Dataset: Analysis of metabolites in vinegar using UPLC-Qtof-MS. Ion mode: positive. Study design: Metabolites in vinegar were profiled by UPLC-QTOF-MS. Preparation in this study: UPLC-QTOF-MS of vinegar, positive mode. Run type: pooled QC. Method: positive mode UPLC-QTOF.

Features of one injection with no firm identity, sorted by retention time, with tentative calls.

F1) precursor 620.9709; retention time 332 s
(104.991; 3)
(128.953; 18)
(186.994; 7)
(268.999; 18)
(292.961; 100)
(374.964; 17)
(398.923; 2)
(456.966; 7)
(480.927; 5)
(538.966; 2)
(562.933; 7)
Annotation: Likely inorganic or metal-containing ion.

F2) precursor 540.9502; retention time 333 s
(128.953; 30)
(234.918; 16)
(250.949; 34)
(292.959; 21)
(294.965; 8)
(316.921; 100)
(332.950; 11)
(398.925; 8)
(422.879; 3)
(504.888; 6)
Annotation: Likely inorganic or metal-containing ion.

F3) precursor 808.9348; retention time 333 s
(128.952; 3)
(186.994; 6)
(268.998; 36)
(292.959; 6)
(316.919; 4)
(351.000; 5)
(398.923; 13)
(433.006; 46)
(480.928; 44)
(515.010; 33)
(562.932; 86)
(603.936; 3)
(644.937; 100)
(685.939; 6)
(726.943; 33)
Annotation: Likely salt cluster ion: C16H27O20PNa7K2+.

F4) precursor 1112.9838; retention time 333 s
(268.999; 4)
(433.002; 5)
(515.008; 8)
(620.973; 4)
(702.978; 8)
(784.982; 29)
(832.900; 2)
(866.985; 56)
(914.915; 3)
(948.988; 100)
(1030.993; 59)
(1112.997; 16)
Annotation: Likely salt cluster ion: C24H39O28Na13K+.

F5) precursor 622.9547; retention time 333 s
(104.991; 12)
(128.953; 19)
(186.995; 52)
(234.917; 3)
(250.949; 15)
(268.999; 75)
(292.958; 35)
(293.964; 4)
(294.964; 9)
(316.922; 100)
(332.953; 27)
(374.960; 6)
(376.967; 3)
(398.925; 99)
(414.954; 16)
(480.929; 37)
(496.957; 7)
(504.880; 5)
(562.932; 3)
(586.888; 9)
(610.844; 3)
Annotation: Likely inorganic or metal-containing ion.

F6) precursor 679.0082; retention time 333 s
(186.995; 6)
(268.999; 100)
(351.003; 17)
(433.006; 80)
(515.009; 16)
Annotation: Likely salt cluster ion: C16H24O16Na9+.

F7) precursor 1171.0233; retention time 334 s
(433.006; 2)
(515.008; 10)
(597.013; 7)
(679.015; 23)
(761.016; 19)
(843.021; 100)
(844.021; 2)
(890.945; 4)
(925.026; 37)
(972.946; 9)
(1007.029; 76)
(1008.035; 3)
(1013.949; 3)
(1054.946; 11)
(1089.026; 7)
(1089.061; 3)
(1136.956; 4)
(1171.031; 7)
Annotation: Likely salt cluster ion: C28H42O28Na15+.

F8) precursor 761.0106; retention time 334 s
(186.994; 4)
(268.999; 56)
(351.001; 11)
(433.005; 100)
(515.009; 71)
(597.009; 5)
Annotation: Likely salt cluster ion: C18H27O18Na10+.

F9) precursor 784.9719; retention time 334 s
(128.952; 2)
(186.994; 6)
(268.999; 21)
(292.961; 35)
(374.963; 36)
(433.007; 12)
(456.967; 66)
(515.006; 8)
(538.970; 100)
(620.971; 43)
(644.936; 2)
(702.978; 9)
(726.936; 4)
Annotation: Likely salt cluster ion: C16H27O20Na9K+.

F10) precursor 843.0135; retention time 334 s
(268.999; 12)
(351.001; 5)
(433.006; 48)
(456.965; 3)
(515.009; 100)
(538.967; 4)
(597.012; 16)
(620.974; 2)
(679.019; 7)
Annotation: Likely salt cluster ion: C20H30O20Na11+.

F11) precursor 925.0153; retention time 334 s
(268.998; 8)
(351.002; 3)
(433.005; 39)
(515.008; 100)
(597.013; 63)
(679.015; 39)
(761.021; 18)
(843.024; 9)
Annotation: Likely salt cluster ion: C22H33O22Na12+.

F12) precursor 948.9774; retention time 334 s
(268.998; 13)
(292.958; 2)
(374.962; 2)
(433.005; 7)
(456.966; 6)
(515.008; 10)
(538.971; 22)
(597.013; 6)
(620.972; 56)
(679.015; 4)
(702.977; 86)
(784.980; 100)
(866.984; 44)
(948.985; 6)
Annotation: Likely salt cluster ion: C20H33O24Na11K+.

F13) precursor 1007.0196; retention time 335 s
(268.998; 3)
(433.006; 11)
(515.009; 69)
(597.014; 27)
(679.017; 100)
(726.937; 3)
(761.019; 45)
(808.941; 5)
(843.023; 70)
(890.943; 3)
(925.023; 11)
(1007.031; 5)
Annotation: Likely salt cluster ion: C24H36O24Na13+.

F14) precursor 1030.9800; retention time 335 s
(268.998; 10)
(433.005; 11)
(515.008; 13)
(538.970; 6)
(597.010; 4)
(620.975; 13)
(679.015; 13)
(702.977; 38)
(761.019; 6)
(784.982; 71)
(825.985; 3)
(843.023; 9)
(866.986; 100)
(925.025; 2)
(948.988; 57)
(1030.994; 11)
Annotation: Likely salt cluster ion: C22H36O26Na12K+.

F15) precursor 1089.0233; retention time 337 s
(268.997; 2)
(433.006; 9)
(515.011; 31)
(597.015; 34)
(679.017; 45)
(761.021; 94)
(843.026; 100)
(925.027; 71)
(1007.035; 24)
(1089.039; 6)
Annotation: Likely salt cluster ion: C26H39O26Na14+.

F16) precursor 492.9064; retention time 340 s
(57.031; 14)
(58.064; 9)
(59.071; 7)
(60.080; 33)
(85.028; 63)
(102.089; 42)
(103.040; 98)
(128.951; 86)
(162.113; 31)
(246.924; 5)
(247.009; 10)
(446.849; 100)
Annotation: Fragments with one fitting formula: 60.080 C3H10N+, 58.064 C3H8N+, 57.031 C3H5O+. Formula: undetermined. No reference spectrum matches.

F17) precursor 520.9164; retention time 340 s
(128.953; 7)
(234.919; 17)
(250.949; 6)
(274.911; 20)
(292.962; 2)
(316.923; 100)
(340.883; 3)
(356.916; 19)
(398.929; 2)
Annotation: Likely inorganic or metal-containing ion.

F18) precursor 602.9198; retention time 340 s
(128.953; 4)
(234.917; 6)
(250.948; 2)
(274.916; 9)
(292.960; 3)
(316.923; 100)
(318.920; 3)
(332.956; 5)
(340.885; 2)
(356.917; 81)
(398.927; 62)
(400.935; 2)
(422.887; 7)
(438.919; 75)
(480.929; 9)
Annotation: Likely inorganic or metal-containing ion.

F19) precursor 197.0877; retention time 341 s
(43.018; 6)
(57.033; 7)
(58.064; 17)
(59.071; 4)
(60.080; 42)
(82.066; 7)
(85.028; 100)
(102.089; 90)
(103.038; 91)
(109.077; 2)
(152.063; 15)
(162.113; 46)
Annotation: Fragments with one fitting formula: 103.038 C4H7O3+, 82.066 C5H8N+, 60.080 C3H10N+, 58.064 C3H8N+, 57.033 C3H5O+, 43.018 C2H3O+. Formula: undetermined. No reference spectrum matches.
